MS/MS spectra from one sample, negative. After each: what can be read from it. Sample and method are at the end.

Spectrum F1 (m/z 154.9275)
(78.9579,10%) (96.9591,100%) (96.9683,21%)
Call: Likely inorganic or metal-containing ion. (p = 0.80) The spectrum may be mixed. tR 56 s. Collision energy 30.

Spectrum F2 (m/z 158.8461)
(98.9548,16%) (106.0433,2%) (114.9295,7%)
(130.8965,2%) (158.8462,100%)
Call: Likely inorganic or metal-containing ion. (p = 0.80). tR 56 s. Collision energy 30.

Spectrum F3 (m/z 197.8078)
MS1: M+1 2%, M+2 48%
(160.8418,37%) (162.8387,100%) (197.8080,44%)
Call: Likely inorganic or metal-containing ion. (p = 0.65). tR 57 s. Collision energy 30.

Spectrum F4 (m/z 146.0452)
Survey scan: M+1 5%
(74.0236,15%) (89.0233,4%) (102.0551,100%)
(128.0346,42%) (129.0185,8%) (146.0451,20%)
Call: Composition C5H8NO4-; not identified further. This scan alone may not settle the call. tR 57 s. Collision energy 30.

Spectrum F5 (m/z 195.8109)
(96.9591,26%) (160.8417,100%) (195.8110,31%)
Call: Likely inorganic or metal-containing ion. This scan alone may not settle the call. (p = 0.78). tR 58 s. Collision energy 30.

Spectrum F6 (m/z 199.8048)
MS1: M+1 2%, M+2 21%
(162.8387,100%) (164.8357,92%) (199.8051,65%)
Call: Likely inorganic or metal-containing ion. This scan alone may not settle the call. (p = 0.77). tR 58 s. Collision energy 30.

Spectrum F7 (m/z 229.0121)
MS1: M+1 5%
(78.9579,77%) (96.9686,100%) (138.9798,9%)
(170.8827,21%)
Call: Best ion formula, uncertain: C5H10O8P-. This ion alone may not settle the call. tR 59 s. Collision energy 30.

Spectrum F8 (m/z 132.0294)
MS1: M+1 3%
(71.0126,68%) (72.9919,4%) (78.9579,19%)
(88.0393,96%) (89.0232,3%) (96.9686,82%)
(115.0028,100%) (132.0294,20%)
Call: Composition C4H6NO4-; not identified further. This scan alone may not settle the call. tR 59 s. Collision energy 30.

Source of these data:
Acquired on: Thermo Q Exactive Orbitrap
Run type: pooled QC
Method: negative mode, reversed phase
This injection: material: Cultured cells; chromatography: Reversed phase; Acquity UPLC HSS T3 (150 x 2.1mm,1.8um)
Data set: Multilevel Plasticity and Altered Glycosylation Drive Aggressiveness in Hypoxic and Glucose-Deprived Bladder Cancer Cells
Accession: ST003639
